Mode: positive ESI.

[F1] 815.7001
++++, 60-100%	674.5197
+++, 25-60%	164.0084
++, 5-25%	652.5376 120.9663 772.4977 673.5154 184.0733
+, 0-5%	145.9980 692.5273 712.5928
Best ion formula, uncertain: C47H96N2O6P+. Some main peaks are unassigned, so the spectrum may be mixed. Eluted at 14.4 min.

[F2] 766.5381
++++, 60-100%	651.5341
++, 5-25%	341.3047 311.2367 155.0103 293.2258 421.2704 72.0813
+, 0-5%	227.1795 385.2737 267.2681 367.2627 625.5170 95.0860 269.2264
Best ion formula, uncertain: C43H77NO8P+. Eluted at 14.3 min.
Assigned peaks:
155.0103: C3H8O5P+
227.1795: C17H23+
293.2258: C22H29+
311.2367: C22H31O+
341.3047: C21H41O3+
385.2737: C25H37O3+
651.5341: C39H74NO4P+•

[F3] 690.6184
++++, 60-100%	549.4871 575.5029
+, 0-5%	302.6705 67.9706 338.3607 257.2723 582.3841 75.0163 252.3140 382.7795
Reads as inorganic or metal-containing ion. A better scan would help confirm this. Eluted at 14.3 min.

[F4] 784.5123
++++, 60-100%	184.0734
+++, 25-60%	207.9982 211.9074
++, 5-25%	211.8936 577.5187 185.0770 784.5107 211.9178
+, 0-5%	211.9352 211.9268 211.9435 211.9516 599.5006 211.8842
A weak lead: PS 36:4, C42H74NO10P, [M+H]+. Eluted at 14.4 min.
Assigned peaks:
184.0734: C5H15NO4P+
577.5187: C37H69O4+
784.5107: precursor

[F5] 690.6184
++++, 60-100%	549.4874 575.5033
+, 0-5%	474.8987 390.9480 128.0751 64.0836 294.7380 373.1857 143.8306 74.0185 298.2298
Reads as inorganic or metal-containing ion. A better scan would help confirm this. Eluted at 14.4 min.

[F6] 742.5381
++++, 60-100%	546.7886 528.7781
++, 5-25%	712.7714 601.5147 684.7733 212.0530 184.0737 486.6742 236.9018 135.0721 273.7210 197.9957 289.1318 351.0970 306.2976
Best ion formula, uncertain: C41H77NO8P+. A better scan would help confirm this. Some main peaks are unassigned, so the spectrum may be mixed. Eluted at 14.4 min.

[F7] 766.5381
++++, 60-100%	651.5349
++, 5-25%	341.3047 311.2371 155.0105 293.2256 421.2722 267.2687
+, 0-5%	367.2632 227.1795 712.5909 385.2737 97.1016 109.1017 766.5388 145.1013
Best ion formula, uncertain: C43H77NO8P+. Likely class: Glycerophospholipids. Eluted at 14.4 min.
Assigned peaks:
155.0105: C3H8O5P+
227.1795: C17H23+
267.2687: C18H35O+
311.2371: C22H31O+
341.3047: C21H41O3+
367.2632: C25H35O2+
421.2722: C21H42O6P+
651.5349: C39H74NO4P+•
766.5388: precursor

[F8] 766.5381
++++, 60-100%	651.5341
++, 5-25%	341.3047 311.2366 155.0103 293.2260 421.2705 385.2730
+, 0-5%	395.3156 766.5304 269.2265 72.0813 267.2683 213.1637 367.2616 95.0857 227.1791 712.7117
Best ion formula, uncertain: C43H77NO8P+. Likely class: Glycerophospholipids. Eluted at 14.4 min.
Assigned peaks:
155.0103: C3H8O5P+
293.2260: C22H29+
311.2366: C22H31O+
341.3047: C21H41O3+
385.2730: C25H37O3+
395.3156: C24H43O4+
421.2705: C21H42O6P+
651.5341: C39H74NO4P+•
766.5304: precursor

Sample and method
Sample origin: Saccharomyces cerevisiae
Acquired on: Q Exactive
Material: yeast lipid extract spiked with target lipid standards
Method: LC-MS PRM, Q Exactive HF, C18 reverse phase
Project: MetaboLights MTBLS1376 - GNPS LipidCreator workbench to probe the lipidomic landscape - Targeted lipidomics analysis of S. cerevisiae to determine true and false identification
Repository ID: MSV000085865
